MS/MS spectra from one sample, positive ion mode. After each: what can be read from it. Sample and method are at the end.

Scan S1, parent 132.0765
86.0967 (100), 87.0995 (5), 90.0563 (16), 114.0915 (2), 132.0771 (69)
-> Ion formula probably C4H10N3O2+. This scan alone may not settle the call. Elutes at 18 s.

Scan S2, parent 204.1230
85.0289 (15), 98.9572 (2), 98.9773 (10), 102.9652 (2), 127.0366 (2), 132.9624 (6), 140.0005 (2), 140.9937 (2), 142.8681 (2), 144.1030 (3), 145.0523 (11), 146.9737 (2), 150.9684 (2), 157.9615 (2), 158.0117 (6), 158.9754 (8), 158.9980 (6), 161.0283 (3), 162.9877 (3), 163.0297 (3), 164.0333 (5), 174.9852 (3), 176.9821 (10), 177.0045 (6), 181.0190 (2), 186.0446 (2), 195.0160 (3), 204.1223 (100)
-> Ion formula probably C9H18NO4+. Elutes at 19 s.

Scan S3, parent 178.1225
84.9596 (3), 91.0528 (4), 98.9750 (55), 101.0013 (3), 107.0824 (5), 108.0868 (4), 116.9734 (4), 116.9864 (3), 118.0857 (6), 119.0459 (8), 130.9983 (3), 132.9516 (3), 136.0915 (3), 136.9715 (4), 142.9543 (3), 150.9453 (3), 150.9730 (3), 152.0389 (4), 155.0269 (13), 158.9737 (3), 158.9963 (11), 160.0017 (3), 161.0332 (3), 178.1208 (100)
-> Ion formula probably C11H16NO+. Elutes at 19 s.

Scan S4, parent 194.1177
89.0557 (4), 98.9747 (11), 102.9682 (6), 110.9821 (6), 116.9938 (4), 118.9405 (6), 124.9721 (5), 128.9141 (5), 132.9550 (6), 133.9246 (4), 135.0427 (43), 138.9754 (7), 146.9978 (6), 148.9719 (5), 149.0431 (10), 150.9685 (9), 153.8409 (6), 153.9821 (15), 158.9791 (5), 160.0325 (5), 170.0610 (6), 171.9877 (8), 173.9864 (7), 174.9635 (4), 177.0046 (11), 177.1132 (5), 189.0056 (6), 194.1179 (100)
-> Likely formula C11H15NO2 ([M+H]+, ion C11H16NO2+). Elutes at 19 s.

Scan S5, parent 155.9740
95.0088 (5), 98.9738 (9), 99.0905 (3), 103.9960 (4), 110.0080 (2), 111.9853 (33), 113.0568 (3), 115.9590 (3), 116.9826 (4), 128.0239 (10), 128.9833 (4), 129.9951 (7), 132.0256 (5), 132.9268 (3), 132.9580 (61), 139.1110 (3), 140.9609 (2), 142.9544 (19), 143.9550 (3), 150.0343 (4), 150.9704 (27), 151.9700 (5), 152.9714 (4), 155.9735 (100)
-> Reads as inorganic or metal-containing ion. Elutes at 20 s.

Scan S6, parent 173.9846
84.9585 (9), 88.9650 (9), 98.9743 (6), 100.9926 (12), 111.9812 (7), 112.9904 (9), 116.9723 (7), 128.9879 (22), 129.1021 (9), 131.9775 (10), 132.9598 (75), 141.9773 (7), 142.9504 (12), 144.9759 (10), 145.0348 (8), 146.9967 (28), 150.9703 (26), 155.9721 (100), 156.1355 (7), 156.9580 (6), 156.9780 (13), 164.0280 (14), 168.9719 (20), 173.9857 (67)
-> Reads as inorganic or metal-containing ion. Elutes at 21 s.

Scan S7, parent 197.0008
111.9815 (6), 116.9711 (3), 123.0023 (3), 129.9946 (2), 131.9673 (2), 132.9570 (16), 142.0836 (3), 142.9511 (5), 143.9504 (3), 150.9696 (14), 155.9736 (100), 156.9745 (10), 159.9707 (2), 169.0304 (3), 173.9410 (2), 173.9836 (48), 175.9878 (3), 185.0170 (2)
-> Reads as inorganic or metal-containing ion. Elutes at 21 s.

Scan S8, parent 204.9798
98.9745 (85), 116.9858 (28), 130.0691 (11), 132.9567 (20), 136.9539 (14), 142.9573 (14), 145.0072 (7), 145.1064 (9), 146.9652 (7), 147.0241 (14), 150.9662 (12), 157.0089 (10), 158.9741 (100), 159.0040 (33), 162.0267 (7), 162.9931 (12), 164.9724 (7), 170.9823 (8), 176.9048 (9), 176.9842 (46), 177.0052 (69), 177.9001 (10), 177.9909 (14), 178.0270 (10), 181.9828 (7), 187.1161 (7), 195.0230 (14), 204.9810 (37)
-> Ion formula probably C6H5O6S+. Elutes at 25 s.

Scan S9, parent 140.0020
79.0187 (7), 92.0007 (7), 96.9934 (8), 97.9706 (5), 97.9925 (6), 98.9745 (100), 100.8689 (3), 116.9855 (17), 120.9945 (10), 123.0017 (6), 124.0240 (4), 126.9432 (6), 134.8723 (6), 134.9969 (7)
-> Reads as inorganic or metal-containing ion. Elutes at 27 s.

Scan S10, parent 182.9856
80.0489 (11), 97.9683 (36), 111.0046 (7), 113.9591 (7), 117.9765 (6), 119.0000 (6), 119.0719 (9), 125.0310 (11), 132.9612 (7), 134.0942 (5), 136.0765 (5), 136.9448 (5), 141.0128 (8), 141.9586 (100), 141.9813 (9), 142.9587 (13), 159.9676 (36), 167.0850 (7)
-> Probably not a sample metabolite as such: iron adduct ion, FeC5H7N2O2+. Elutes at 31 s.

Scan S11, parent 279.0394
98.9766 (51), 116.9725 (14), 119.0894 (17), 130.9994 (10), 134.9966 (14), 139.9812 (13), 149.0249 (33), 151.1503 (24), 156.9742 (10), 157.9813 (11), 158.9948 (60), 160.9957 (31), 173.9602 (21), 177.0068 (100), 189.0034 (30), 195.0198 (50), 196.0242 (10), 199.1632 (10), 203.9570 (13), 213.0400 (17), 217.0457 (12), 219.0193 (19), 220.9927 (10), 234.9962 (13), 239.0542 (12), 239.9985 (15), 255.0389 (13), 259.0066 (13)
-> Precursor loses C6H12O6 to 98.9766. No confident formula. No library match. Elutes at 34 s.

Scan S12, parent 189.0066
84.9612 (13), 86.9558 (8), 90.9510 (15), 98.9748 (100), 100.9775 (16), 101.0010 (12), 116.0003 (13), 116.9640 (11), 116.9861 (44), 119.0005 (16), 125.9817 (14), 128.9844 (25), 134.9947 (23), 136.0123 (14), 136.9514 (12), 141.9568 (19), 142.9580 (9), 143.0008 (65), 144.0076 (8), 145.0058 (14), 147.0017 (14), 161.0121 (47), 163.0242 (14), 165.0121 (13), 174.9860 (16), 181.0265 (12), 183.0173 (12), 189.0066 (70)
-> Ion formula probably C6H6ClN2O3+. This scan alone may not settle the call. Elutes at 35 s.

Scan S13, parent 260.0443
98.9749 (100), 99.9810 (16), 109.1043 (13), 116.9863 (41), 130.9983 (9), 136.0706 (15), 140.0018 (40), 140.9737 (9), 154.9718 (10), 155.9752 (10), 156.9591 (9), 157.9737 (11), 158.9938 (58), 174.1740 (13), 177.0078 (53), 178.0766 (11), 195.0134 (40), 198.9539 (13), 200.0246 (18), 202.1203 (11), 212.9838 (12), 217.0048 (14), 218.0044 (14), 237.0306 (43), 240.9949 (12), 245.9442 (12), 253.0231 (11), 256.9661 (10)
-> Probably not a sample metabolite as such: calcium adduct ion, CaC8H14NO6+. This scan alone may not settle the call. Elutes at 38 s.

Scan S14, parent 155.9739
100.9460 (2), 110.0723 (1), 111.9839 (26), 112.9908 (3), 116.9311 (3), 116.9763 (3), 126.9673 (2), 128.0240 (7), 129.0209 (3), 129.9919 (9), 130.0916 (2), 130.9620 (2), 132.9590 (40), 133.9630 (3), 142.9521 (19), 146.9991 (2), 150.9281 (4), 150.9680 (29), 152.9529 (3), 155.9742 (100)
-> Reads as inorganic or metal-containing ion. Elutes at 45 s.

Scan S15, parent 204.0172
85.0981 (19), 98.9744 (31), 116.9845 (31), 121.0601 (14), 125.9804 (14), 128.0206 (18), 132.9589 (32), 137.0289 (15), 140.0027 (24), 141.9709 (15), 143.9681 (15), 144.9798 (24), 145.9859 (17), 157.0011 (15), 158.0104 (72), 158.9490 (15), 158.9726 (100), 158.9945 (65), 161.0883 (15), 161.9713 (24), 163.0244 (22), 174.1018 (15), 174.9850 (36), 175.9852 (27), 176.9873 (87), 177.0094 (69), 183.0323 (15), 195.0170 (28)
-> Precursor loses C2H4 to 175.9852, CH3NO to 158.9945, CH2O2 to 158.0104. No confident formula. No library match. Elutes at 49 s.

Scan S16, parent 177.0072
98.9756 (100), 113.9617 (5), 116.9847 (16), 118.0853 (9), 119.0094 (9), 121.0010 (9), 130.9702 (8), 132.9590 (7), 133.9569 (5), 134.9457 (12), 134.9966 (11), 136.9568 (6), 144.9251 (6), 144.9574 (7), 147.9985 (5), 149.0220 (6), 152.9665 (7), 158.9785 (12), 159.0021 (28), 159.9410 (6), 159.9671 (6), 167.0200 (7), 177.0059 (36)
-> Reads as inorganic or metal-containing ion. This scan alone may not settle the call. Elutes at 54 s.

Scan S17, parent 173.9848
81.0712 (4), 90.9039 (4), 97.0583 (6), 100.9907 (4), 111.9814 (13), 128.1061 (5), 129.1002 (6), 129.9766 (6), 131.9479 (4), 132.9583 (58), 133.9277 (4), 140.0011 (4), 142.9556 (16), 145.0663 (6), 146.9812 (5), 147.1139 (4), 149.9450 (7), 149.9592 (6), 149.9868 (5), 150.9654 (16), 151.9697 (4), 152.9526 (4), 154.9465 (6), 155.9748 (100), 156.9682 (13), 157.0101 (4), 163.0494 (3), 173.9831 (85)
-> Reads as inorganic or metal-containing ion. Elutes at 55 s.

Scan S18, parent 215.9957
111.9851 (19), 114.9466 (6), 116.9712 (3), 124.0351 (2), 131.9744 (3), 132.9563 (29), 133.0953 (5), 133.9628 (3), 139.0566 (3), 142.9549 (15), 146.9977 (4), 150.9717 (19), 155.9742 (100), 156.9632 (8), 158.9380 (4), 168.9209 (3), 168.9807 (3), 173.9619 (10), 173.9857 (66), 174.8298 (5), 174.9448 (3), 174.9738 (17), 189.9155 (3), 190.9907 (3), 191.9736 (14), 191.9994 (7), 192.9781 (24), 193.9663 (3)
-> Reads as inorganic or metal-containing ion. Elutes at 55 s.

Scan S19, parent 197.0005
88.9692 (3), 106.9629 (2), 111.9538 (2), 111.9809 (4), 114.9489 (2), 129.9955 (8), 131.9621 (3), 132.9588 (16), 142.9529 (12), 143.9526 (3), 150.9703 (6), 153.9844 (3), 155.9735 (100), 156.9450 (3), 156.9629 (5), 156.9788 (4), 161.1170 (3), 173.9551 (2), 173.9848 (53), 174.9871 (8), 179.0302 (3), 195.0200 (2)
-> Reads as inorganic or metal-containing ion. Elutes at 56 s.

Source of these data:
Source: Mus musculus
Acquired on: maXis
Health: autism spectrum disorder model
Data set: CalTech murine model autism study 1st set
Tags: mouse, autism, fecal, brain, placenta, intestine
